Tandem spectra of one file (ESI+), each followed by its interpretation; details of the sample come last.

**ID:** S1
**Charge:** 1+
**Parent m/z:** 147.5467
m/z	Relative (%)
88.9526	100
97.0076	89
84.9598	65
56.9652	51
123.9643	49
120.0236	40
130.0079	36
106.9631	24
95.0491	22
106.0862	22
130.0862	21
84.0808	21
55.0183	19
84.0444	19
No annotation. Eluted at 0.5 min.

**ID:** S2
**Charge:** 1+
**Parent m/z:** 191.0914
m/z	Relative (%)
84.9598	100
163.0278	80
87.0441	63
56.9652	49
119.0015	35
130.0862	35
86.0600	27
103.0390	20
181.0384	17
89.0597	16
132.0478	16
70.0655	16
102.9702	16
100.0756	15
Small ions: 130.0862 C6H12NO2+, 103.0390 C4H7O3+, 89.0597 C4H9O2+, 87.0441 C4H7O2+, 86.0600 C4H8NO+, 70.0655 C4H8N+. Possible markers: 89.0597 (polyethylene glycol unit), 70.0655 (proline immonium). Eluted at 0.6 min.

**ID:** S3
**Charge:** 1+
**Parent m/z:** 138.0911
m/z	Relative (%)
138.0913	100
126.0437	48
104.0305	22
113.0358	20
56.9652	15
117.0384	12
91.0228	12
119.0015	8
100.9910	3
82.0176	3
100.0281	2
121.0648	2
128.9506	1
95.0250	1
The ion is C8H12NO+. A better scan would help confirm this. Much of the strong signal is not assigned to this ion. Eluted at 0.6 min.

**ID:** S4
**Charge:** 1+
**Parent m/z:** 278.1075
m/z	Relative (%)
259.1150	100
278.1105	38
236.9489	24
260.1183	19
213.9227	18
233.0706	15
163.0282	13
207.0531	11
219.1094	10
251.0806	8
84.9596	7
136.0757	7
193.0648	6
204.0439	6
Unknown. Eluted at 0.6 min.

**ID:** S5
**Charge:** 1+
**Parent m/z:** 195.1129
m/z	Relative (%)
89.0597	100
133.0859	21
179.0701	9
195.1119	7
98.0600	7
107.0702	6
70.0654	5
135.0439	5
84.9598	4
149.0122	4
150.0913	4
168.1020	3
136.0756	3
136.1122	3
Tentative composition C10H15N2O2+. Eluted at 0.7 min.
Candidates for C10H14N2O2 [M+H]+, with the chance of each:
  17% O=C1C2CCCN2C(=O)C2CCCN12
  83% something else
Peak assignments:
  195.1119 = C10H15N2O2+ (precursor)
  135.0439 = C8H7O2+
  98.0600 = C5H8NO+
  70.0654 = C4H8N+

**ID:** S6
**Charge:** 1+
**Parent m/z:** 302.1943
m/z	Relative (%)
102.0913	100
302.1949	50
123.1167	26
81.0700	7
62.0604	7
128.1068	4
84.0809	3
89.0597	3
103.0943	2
[M+H]+ of C15H27NO5; best candidate, uncertain: CC1(C)CC(OC(=O)CCC(=O)O)CC(C)(C)N1CCO. Eluted at 0.8 min.
Candidates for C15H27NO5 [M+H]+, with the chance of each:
  65% CC1(C)CC(OC(=O)CCC(=O)O)CC(C)(C)N1CCO
  5% CC1(C)CC(O)CC(C)(C)N1CCOC(=O)CCC(=O)O
  4% CCON1C(C)(C)CC(OC(=O)CCC(=O)O)CC1(C)C
  3% CC(O)N1C(C)(C)CC(OC(=O)CCC(=O)O)CC1(C)C
  23% something else
Peak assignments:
  302.1949 = C15H28NO5+ (precursor)
  123.1167 = C9H15+
  102.0913 = C5H12NO+
  81.0700 = C6H9+
  62.0604 = C2H8NO+

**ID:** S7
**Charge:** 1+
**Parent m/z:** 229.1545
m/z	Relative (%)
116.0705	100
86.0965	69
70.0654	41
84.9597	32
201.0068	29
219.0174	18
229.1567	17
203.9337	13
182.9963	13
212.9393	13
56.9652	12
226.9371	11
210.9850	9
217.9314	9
Tentatively H-Ile-Pro-OH, CCC(C)C(N)C(=O)N1CCCC1C(=O)O or a related isomer (C11H20N2O3, [M+H]+). Class: Carboxylic acids and derivatives. Eluted at 0.8 min.
Candidates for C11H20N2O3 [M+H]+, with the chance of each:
  21% H-Ile-Pro-OH, CCC(C)C(N)C(=O)N1CCCC1C(=O)O
  10% Leucylproline, CC(C)CC(N)C(=O)N1CCCC1C(=O)O
  69% something else
Peak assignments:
  229.1567 = C11H21N2O3+ (precursor)
  116.0705 = C5H10NO2+
  86.0965 = C5H12N+
  70.0654 = C4H8N+

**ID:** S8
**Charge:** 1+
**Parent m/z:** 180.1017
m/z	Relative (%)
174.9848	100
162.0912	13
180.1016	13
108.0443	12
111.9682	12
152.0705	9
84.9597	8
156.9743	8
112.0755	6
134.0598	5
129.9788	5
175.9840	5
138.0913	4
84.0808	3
C10H14NO2+; most likely C10H13NO2 as [M+H]+. No structure assigned. Much of the strong signal is not assigned to this ion. Eluted at 0.9 min.

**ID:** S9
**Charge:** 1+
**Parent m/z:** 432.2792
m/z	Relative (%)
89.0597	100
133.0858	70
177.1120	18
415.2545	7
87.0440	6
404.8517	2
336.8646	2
[M+NH4]+ of C18H38O10, probably Nonaethylene glycol, OCCOCCOCCOCCOCCOCCOCCOCCOCCO. Eluted at 0.9 min.
Candidates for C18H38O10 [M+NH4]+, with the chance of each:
  88% Nonaethylene glycol, OCCOCCOCCOCCOCCOCCOCCOCCOCCO
  12% something else
Peak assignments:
  415.2545 = C18H39O10+
  89.0597 = C4H9O2+ (*CCOCCO)
  87.0440 = C4H7O2+

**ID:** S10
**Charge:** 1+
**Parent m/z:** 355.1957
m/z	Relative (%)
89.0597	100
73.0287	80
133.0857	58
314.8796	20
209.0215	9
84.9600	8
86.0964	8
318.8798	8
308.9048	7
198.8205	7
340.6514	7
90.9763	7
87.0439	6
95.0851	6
C15H31O9+; most likely C15H30O9 as [M+H]+. No structure assigned. Eluted at 0.9 min.
Candidates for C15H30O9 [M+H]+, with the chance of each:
  27% O=C(O)CCOCCOCCOCCOCCOCCOCCO
  12% O=COCCOCCOCCOCCOCCOCCOCCO (in silico)
  61% something else
Peak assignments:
  95.0851 = C7H11+
  89.0597 = C4H9O2+
  87.0439 = C4H7O2+
  73.0287 = C3H5O2+

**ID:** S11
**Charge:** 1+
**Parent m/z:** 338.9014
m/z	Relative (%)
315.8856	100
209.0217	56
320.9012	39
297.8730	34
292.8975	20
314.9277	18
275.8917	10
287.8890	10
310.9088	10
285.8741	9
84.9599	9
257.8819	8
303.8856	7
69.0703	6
Likely inorganic or metal-containing ion. Eluted at 0.9 min.

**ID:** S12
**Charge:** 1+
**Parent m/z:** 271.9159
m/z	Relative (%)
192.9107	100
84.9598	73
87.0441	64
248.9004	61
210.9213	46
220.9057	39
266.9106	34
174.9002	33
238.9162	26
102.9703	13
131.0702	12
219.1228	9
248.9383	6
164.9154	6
Likely inorganic or metal-containing ion. Eluted at 0.9 min.

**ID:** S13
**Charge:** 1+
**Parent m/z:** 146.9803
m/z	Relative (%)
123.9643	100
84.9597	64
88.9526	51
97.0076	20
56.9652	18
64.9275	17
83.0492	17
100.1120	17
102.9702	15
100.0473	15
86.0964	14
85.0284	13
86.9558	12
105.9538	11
Unknown. Eluted at 0.9 min.

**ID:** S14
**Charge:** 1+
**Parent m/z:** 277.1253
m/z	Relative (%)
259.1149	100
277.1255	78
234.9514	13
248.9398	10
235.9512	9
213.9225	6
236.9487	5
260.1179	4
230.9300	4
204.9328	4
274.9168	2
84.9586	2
Tentative composition C10H22NaO7+. This ion alone may not settle the call. Eluted at 0.9 min.
Peak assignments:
  277.1255 = C10H22NaO7+ (precursor)
  259.1149 = C10H20NaO6+

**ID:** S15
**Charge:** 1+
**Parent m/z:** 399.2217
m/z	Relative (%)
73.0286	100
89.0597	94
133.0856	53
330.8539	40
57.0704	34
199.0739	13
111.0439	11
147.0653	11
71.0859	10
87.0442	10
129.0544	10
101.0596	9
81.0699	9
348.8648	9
Tentative composition C17H35O10+. Eluted at 1.0 min.
Candidates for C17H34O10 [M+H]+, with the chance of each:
  36% O=C(O)CCOCCOCCOCCOCCOCCOCCOCCO
  64% something else
Peak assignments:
  147.0653 = C6H11O4+
  129.0544 = C6H9O3+
  111.0439 = C6H7O2+
  101.0596 = C5H9O2+
  89.0597 = C4H9O2+
  87.0442 = C4H7O2+
  81.0699 = C6H9+
  73.0286 = C3H5O2+
  71.0859 = C5H11+
  57.0704 = C4H9+

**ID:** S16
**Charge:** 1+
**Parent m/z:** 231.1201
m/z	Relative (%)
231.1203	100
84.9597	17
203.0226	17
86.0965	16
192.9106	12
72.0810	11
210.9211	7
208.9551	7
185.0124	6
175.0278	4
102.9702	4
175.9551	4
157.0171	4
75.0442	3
Small ions: 86.0965 C5H12N+, 75.0442 C3H7O2+, 72.0810 C4H10N+. Possible markers: 86.0965 (leucine or isoleucine immonium). Eluted at 1.0 min.

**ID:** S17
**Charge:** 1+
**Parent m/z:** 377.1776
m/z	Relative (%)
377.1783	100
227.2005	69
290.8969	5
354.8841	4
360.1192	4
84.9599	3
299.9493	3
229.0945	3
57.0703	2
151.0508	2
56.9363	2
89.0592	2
Tentative composition C15H30NaO9+. This ion alone may not settle the call. Eluted at 1.0 min.

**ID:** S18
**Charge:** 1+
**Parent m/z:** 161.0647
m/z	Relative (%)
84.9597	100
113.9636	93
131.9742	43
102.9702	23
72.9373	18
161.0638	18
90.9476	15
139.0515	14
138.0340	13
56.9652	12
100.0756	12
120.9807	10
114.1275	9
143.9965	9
No confident match or formula. Eluted at 1.0 min.

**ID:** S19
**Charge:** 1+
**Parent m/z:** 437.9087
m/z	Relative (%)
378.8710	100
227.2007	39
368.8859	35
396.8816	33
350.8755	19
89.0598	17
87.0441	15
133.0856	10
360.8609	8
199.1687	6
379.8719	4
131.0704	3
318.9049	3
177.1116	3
Likely inorganic or metal-containing ion. Eluted at 1.0 min.

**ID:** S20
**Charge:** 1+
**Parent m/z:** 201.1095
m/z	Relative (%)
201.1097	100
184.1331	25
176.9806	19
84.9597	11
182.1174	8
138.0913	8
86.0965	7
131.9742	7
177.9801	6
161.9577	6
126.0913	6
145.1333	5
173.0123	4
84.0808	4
Small ions: 126.0913 C7H12NO+, 84.0808 C5H10N+. Possible markers: 84.0808 (lysine or pipecolate immonium). Eluted at 1.0 min.

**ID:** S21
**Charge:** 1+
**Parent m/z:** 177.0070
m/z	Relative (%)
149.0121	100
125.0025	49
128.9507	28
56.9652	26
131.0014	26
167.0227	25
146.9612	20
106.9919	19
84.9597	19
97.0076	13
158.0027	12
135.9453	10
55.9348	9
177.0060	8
Likely calcium adduct ion: CaC4H9O5+. Eluted at 1.0 min.

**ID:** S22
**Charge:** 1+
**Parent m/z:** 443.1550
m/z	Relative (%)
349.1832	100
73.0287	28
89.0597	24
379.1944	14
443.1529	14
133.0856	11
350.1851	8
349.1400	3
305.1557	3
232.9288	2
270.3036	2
Tentative composition C19H24N4NaO7+. This ion alone may not settle the call. Much of the strong signal is not assigned to this ion. Eluted at 1.0 min.

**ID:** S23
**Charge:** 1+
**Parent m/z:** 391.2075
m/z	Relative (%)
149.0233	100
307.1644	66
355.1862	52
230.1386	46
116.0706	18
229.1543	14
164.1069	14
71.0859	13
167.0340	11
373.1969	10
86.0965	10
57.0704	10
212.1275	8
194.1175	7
C17H31N2O8+; most likely C17H30N2O8 as [M+H]+. No structure assigned. A better scan would help confirm this. Eluted at 1.1 min.
Candidates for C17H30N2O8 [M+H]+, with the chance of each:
  13% CC(C)CC(NCC(=O)C(O)C(O)C(O)CO)C(=O)N1CCCC1C(=O)O (in silico)
  87% something else
Peak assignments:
  373.1969 = C17H29N2O7+
  355.1862 = C17H27N2O6+
  307.1644 = C16H23N2O4+
  230.1386 = C11H20NO4+
  229.1543 = C11H21N2O3+
  212.1275 = C11H18NO3+
  194.1175 = C11H16NO2+
  167.0340 = C8H7O4+
  164.1069 = C10H14NO+
  149.0233 = C8H5O3+
  116.0706 = C5H10NO2+
  86.0965 = C5H12N+
  71.0859 = C5H11+
  57.0704 = C4H9+

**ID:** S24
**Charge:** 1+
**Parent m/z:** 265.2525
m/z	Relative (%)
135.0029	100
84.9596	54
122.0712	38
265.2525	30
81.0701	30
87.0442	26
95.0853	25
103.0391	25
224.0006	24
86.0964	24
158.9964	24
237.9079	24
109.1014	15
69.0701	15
Small ions: 109.1014 C8H13+, 95.0853 C7H11+, 81.0701 C6H9+, 69.0701 C5H9+. Eluted at 1.1 min.

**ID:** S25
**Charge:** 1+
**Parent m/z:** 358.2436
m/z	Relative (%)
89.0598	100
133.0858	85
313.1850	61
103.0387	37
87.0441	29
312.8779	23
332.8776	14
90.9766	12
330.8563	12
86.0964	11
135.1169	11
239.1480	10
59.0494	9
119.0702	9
C15H36NO8+; most likely C15H32O8 as [M+NH4]+. No structure assigned. A better scan would help confirm this. Eluted at 1.1 min.
Peak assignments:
  313.1850 = C13H29O8+
  239.1480 = C10H23O6+
  135.1169 = C10H15+
  119.0702 = C5H11O3+
  103.0387 = C4H7O3+
  89.0598 = C4H9O2+
  87.0441 = C4H7O2+
  59.0494 = C3H7O+

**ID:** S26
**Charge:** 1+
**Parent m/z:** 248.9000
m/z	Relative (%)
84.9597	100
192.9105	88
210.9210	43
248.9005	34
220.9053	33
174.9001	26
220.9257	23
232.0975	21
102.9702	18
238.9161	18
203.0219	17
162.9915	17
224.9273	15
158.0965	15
Likely inorganic or metal-containing ion. Eluted at 1.1 min.

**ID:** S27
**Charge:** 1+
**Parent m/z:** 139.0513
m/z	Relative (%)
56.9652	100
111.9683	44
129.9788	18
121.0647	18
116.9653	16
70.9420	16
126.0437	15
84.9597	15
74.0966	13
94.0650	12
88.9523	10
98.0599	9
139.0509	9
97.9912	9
Unknown. Eluted at 1.1 min.

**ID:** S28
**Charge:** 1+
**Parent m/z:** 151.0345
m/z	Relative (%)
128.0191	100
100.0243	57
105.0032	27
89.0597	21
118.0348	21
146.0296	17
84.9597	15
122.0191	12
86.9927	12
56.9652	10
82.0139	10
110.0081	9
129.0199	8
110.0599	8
Likely magnesium adduct ion: MgC5H7N2O2+. Eluted at 1.2 min.

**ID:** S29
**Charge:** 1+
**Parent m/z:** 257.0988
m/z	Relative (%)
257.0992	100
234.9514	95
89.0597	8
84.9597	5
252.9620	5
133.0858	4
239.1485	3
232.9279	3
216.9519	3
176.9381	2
Tentative composition C10H18NaO6+. This ion alone may not settle the call. Eluted at 1.2 min.

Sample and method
Species: Homo sapiens
Acquired on: Q Exactive
Study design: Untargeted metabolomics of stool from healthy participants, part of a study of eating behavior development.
This injection: method: C18 RP-UHPLC, Q Exactive, positive mode; clinical group: healthy; extract: ethanol-water (9:1); material: stool
Study: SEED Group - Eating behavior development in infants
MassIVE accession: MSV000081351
